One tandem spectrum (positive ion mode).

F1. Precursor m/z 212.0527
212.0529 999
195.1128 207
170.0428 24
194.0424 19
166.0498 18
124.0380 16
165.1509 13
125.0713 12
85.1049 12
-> Ion formula probably C7H11NNaO5+. This scan alone may not settle the call. tR 3.8 min.

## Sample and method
Species: Homo sapiens
Run details: material: stool; method: LC-MS/MS positive, data-dependent MS2 setting IE1; treatment: omnivore diet; extract: lyophilized
Title: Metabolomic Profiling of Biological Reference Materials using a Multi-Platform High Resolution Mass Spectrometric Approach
Tags: Metabolomics, Biofluid
Repository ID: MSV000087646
